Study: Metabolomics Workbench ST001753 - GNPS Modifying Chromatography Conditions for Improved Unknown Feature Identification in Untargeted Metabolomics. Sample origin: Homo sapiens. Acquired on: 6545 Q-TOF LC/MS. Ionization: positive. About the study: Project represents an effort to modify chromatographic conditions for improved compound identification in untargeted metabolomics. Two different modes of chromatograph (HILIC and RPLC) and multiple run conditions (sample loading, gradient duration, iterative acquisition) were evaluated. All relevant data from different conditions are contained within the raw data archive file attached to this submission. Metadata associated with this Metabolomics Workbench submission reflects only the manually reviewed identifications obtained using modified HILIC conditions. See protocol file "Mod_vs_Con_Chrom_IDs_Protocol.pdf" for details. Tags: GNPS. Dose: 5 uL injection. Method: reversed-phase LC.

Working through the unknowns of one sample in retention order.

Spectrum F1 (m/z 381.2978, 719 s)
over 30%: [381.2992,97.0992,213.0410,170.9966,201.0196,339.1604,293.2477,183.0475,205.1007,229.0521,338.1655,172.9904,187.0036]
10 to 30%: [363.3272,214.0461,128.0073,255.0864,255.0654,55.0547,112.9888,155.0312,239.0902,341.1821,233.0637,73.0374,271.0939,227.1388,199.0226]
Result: Ion formula probably C23H41O4+. Possibly formed in the source. Some main peaks are unassigned, so the spectrum may be mixed.

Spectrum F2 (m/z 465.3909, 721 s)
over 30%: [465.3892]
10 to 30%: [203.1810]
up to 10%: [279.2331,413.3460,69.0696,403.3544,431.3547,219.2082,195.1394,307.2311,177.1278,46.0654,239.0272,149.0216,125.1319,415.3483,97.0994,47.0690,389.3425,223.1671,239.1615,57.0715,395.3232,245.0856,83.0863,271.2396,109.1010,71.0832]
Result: Low-mass fragments fit 125.1319 C9H17+, 109.1010 C8H13+, 69.0696 C5H9+, 46.0654 C2H8N+. Formula: undetermined. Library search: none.

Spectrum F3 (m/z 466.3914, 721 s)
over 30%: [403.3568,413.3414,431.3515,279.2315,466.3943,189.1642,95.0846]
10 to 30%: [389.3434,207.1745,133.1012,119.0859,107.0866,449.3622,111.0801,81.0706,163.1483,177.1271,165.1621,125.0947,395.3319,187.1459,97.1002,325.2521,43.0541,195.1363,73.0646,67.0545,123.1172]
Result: Ion formula probably C28H52NO4+.
Annotated peaks: m/z 43.0541 C3H7+ | m/z 67.0545 C5H7+ | m/z 73.0646 C4H9O+ | m/z 81.0706 C6H9+ | m/z 95.0846 C7H11+ | m/z 97.1002 C7H13+ | m/z 111.0801 C7H11O+ | m/z 119.0859 C9H11+ | m/z 123.1172 C9H15+ | m/z 125.0947 C8H13O+ | m/z 133.1012 C10H13+ | m/z 163.1483 C12H19+ | m/z 165.1621 C12H21+ | m/z 177.1271 C12H17O+ | m/z 187.1459 C14H19+ | m/z 195.1363 C12H19O2+ | m/z 207.1745 C14H23O+ | m/z 279.2315 C18H31O2+ (loss of C10H21NO2) | m/z 403.3568 C27H47O2+ (loss of CH5NO2) | m/z 413.3414 C28H45O2+ (loss of 2 H2O + NH3) | m/z 431.3515 C28H47O3+ (loss of H2O + NH3) | m/z 449.3622 C28H49O4+ (loss of NH3)

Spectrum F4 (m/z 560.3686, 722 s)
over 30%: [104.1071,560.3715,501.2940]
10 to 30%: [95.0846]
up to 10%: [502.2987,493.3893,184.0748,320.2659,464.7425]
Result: Losses from the precursor: C3H9N to 501.2940. Low-mass fragments fit 104.1071 C5H14NO+, 95.0846 C7H11+. Possible markers: 104.1071 (choline). Formula: undetermined. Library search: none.

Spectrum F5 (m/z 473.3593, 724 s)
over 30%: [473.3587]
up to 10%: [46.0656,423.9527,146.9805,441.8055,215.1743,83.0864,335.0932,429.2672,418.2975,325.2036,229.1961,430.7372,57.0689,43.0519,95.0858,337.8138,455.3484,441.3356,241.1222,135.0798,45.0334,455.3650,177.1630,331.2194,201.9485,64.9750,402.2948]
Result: Losses from the precursor: H2O to 455.3484. Low-mass fragments fit 95.0858 C7H11+, 57.0689 C4H9+, 46.0656 C2H8N+, 45.0334 C2H5O+. Formula: undetermined. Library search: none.

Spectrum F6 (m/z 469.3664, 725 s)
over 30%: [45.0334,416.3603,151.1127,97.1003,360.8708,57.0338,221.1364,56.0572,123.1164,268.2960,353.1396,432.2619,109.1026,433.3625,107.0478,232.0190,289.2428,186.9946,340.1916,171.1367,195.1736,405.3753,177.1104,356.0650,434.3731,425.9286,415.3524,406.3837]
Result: Low-mass fragments fit 123.1164 C9H15+, 97.1003 C7H13+, 57.0338 C3H5O+, 45.0334 C2H5O+. Formula: undetermined. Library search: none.

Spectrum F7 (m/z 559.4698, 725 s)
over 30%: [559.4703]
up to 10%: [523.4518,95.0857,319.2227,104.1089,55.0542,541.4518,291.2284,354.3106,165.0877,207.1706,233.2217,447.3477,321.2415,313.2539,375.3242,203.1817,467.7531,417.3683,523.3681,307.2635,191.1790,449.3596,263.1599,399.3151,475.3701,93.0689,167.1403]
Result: Low-mass fragments fit 95.0857 C7H11+, 93.0689 C7H9+, 55.0542 C4H7+. Tentative formulas, best first: C36H63O4+ (score 0.20, explains 58%). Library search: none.

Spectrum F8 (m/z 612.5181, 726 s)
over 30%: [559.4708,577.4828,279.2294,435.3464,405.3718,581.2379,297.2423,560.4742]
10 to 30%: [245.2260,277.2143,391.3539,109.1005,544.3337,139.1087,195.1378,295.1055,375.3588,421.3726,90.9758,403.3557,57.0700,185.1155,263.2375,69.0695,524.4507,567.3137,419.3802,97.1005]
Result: Ion C36H70NO6+, likely [M+NH4]+ of C36H66O6; structure open.
Annotated peaks: m/z 57.0700 C4H9+ | m/z 69.0695 C5H9+ | m/z 97.1005 C7H13+ | m/z 109.1005 C8H13+ | m/z 185.1155 C10H17O3+ | m/z 195.1378 C12H19O2+ | m/z 245.2260 C18H29+ | m/z 277.2143 C18H29O2+ | m/z 279.2294 C18H31O2+ | m/z 297.2423 C18H33O3+ | m/z 375.3588 C26H47O+ | m/z 391.3539 C26H47O2+ | m/z 405.3718 C27H49O2+ | m/z 559.4708 C36H63O4+ (loss of 2 H2O + NH3) | m/z 577.4828 C36H65O5+ (loss of H2O + NH3)

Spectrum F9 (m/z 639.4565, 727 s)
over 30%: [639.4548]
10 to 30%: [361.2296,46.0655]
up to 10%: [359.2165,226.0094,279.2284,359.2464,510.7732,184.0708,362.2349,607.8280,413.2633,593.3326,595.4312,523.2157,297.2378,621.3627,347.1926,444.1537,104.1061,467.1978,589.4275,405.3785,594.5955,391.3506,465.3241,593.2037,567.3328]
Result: Low-mass fragments fit 104.1061 C5H14NO+, 46.0655 C2H8N+. Formula: undetermined. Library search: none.

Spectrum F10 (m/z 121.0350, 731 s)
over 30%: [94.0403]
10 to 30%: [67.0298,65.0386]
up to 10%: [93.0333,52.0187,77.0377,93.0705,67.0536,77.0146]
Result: Formula: undetermined. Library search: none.

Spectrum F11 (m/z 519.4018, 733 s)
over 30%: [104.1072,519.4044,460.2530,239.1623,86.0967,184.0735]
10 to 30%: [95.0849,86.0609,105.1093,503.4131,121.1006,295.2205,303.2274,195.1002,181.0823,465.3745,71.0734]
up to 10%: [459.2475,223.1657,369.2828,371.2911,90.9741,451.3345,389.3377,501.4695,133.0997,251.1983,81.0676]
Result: Low-mass fragments fit 121.1006 C9H13+, 104.1072 C5H14NO+, 95.0849 C7H11+, 86.0967 C5H12N+. Possible markers: 104.1072 (choline). Formula: undetermined. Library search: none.

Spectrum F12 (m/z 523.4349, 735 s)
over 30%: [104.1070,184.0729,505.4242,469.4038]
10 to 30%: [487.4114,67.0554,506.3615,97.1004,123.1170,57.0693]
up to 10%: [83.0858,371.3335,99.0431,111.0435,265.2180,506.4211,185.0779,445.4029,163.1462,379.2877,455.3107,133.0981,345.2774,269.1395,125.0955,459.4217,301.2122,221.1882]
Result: Losses from the precursor: 2 H2O to 487.4114. Low-mass fragments fit 123.1170 C9H15+, 104.1070 C5H14NO+, 97.1004 C7H13+, 83.0858 C6H11+, 57.0693 C4H9+. Possible markers: 104.1070 (choline). Formula: undetermined. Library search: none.

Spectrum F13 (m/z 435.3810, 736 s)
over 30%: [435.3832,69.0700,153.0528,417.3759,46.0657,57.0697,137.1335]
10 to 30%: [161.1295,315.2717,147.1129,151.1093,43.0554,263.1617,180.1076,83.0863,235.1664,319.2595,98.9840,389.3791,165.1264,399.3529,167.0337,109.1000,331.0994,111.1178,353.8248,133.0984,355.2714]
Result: Low-mass fragments fit 109.1000 C8H13+, 69.0700 C5H9+, 57.0697 C4H9+, 46.0657 C2H8N+. Formula: undetermined. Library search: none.

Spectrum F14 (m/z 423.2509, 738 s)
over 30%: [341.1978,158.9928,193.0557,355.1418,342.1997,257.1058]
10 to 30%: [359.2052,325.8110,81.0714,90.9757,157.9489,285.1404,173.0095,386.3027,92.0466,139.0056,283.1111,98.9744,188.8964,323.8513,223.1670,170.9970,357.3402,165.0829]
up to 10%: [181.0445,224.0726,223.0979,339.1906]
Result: Formula: undetermined. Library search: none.

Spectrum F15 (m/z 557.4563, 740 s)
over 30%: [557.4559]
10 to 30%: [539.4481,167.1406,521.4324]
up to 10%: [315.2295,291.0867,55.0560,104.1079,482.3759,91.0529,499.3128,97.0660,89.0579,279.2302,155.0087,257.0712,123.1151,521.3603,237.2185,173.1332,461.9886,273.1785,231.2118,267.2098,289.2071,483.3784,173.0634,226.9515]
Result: The ion is C36H61O4+.

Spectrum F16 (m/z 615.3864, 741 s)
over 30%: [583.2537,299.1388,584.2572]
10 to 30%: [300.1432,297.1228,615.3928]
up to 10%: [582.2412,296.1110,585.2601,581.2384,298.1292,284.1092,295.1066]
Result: Ion formula probably C34H56NaO8+. Another ion of the same compound would help confirm this. Some main peaks are unassigned, so the spectrum may be mixed.

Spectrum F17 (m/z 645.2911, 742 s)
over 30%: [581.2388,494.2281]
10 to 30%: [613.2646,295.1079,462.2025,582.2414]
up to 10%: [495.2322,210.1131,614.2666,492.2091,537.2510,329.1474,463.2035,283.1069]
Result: Ion formula probably C35H41N4O8+. Likely class: Tetrapyrroles and derivatives.
Annotated peaks: m/z 492.2091 C27H30N3O6+ (loss of C8H11NO2) | m/z 581.2388 C33H33N4O6+ (loss of C2H8O2) | m/z 613.2646 C34H37N4O7+ (loss of CH4O)

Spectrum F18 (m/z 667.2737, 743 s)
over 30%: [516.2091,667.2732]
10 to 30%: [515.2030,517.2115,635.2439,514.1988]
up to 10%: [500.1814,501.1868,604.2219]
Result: Ion formula probably C35H40N4NaO8+.
Annotated peaks: m/z 635.2439 C34H36N4NaO7+ (loss of CH4O) | m/z 667.2732 C35H40N4NaO8+ precursor

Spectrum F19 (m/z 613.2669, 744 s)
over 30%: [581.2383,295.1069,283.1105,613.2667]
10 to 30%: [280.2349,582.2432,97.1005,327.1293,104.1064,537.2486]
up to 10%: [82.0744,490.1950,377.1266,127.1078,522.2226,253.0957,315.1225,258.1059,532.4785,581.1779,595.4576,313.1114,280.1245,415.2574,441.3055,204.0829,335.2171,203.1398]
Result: Ion formula probably C34H37N4O7+. Likely class: Tetrapyrroles and derivatives.
Annotated peaks: m/z 97.1005 C7H13+ | m/z 104.1064 C5H14NO+ | m/z 253.0957 C15H13N2O2+ | m/z 258.1059 C10H16N3O5+ | m/z 283.1105 C21H15O+ | m/z 295.1069 C17H15N2O3+ | m/z 313.1114 C12H17N4O6+ | m/z 327.1293 C13H19N4O6+ | m/z 377.1266 C25H17N2O2+ | m/z 537.2486 C32H33N4O4+ (loss of C2H4O3) | m/z 581.2383 C33H33N4O6+ (loss of CH4O) | m/z 613.2667 C34H37N4O7+ precursor
